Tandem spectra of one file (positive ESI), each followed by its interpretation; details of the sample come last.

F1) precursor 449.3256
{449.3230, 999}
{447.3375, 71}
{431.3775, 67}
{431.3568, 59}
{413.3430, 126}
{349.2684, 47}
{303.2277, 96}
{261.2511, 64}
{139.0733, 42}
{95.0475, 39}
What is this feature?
Formula: undetermined. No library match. Retention time: 7.8 min.

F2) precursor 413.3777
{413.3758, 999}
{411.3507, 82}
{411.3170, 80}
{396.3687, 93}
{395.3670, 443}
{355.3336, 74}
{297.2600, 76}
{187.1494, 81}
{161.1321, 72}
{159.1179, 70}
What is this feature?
The ion is C29H49O+. Retention time: 7.8 min.

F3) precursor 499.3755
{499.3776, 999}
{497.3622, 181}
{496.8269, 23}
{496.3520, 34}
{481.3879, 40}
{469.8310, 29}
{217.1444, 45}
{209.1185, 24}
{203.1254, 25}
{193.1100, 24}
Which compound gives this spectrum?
Tentative composition C30H52NaO4+. A better scan would help confirm this. Retention time: 7.9 min.

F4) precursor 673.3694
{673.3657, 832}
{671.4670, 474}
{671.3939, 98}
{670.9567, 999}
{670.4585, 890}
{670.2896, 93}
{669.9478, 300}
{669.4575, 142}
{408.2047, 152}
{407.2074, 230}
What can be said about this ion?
Tentative composition C39H54NaO8+. Another ion of the same compound would help confirm this. Some main peaks are unassigned, so the spectrum may be mixed. Retention time: 7.9 min.

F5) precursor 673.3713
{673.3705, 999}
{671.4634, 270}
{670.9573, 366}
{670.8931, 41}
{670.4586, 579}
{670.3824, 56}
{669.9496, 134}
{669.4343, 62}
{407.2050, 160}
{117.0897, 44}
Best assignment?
Tentative composition C39H54NaO8+. Another ion of the same compound would help confirm this. Some main peaks are unassigned, so the spectrum may be mixed. Retention time: 7.9 min.

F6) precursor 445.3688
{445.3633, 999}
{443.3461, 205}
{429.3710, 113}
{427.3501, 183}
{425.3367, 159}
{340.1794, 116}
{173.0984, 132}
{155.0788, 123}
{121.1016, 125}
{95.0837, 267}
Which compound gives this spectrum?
By mass alone: 121.1016 C9H13+. Formula: undetermined. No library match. Retention time: 7.9 min.

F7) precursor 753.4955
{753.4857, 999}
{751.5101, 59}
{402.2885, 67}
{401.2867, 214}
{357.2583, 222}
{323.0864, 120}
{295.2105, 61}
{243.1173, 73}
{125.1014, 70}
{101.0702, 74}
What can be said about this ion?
By mass alone: 101.0702 C4H9N2O+. Formula: undetermined. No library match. Retention time: 7.9 min.

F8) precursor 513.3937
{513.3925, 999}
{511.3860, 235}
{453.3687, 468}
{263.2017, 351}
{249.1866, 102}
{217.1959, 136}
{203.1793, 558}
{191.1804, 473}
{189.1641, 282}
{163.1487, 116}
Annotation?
The ion is C33H53O4+. A better scan would help confirm this. Retention time: 7.9 min.

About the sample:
Sample origin: Homo sapiens
Mass spectrometer: maXis
Material: feces
Study: Danone fermentation study
